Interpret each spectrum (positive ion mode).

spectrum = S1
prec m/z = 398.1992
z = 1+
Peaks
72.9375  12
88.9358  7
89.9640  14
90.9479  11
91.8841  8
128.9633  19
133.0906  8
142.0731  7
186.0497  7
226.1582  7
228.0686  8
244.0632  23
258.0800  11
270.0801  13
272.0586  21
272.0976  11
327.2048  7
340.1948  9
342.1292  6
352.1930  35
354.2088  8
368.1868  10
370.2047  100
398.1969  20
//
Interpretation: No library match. No formula scored well. Precursor loses CO to 370.2047, CH2O2 to 352.1930. RT 5.7 min.

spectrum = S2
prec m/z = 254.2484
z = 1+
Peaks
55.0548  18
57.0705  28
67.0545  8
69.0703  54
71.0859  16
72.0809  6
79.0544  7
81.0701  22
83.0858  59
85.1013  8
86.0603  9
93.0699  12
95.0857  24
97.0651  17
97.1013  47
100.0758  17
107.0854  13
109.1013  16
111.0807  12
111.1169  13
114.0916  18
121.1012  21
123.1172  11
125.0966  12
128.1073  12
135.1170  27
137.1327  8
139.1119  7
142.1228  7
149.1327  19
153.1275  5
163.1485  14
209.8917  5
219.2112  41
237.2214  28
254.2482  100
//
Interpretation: C16H32NO+; most likely C16H31NO as [M+H]+. No structure assigned. Estimated probability 0.75. RT 6.0 min.
Peak formulas, by exact mass: 55.0548 = C4H7+ | 57.0705 = C4H9+ | 67.0545 = C5H7+ | 69.0703 = C5H9+ | 71.0859 = C5H11+ | 72.0809 = C4H10N+ | 79.0544 = C6H7+ | 81.0701 = C6H9+ | 83.0858 = C6H11+ | 85.1013 = C6H13+ | 86.0603 = C4H8NO+ | 93.0699 = C7H9+ | 95.0857 = C7H11+ | 97.0651 = C6H9O+ | 97.1013 = C7H13+ | 100.0758 = C5H10NO+ | 107.0854 = C8H11+ | 109.1013 = C8H13+ | 111.0807 = C7H11O+ | 111.1169 = C8H15+ | 114.0916 = C6H12NO+ | 121.1012 = C9H13+ | 123.1172 = C9H15+ | 125.0966 = C8H13O+ | 128.1073 = C7H14NO+ | 135.1170 = C10H15+ | 137.1327 = C10H17+ | 139.1119 = C9H15O+ | 142.1228 = C8H16NO+ | 153.1275 = C10H17O+ | 219.2112 = C16H27+ loss of H2O + NH3 | 237.2214 = C16H29O+ loss of NH3 | 254.2482 = C16H32NO+ precursor

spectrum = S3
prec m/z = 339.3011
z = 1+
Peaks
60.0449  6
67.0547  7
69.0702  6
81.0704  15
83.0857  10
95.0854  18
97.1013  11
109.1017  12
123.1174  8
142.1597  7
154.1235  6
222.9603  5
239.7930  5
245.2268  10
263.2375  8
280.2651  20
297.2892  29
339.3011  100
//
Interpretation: The ion is C20H39N2O2+. Estimated probability 0.98. RT 5.7 min.
Peak formulas, by exact mass: 60.0449 = C2H6NO+ | 67.0547 = C5H7+ | 69.0702 = C5H9+ | 81.0704 = C6H9+ | 83.0857 = C6H11+ | 95.0854 = C7H11+ | 97.1013 = C7H13+ | 109.1017 = C8H13+ | 123.1174 = C9H15+ | 142.1597 = C9H20N+ | 154.1235 = C9H16NO+ | 245.2268 = C18H29+ loss of C2H10N2O2 | 263.2375 = C18H31O+ loss of C2H8N2O | 280.2651 = C18H34NO+ loss of C2H5NO | 339.3011 = C20H39N2O2+ precursor

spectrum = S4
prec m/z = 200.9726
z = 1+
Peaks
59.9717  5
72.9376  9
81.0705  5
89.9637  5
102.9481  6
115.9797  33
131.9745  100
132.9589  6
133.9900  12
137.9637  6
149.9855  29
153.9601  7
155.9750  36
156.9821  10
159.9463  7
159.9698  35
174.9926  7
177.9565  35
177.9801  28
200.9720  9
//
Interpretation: Reads as inorganic or metal-containing ion. Estimated probability 0.80. RT 6.0 min.

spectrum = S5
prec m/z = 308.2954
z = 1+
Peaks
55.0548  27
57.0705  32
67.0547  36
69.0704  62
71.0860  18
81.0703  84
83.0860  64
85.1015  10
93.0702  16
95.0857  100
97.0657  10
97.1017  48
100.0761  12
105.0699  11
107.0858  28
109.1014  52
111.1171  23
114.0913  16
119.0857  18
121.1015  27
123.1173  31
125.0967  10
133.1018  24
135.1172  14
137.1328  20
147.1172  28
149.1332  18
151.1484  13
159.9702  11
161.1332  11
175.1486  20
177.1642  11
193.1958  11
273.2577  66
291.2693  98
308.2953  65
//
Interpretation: C20H38NO+; most likely C20H37NO as [M+H]+. No structure assigned. Estimated probability 0.87. RT 6.1 min.
Peak formulas, by exact mass: 55.0548 = C4H7+ | 57.0705 = C4H9+ | 67.0547 = C5H7+ | 69.0704 = C5H9+ | 71.0860 = C5H11+ | 81.0703 = C6H9+ | 83.0860 = C6H11+ | 85.1015 = C6H13+ | 93.0702 = C7H9+ | 95.0857 = C7H11+ | 97.0657 = C6H9O+ | 97.1017 = C7H13+ | 100.0761 = C5H10NO+ | 105.0699 = C8H9+ | 107.0858 = C8H11+ | 109.1014 = C8H13+ | 111.1171 = C8H15+ | 114.0913 = C6H12NO+ | 119.0857 = C9H11+ | 121.1015 = C9H13+ | 123.1173 = C9H15+ | 125.0967 = C8H13O+ | 133.1018 = C10H13+ | 135.1172 = C10H15+ | 137.1328 = C10H17+ | 147.1172 = C11H15+ | 149.1332 = C11H17+ | 151.1484 = C11H19+ | 161.1332 = C12H17+ | 177.1642 = C13H21+ | 193.1958 = C14H25+ | 273.2577 = C20H33+ loss of H2O + NH3 | 291.2693 = C20H35O+ loss of NH3 | 308.2953 = C20H38NO+ precursor

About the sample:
Source: Homo sapiens
MS platform: Q Exactive
Study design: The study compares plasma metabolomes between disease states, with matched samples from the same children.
Material: blood plasma
Method: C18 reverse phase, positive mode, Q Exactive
Extract: methanol-water 4:1
Clinical group: other illness (unspecified)
Project: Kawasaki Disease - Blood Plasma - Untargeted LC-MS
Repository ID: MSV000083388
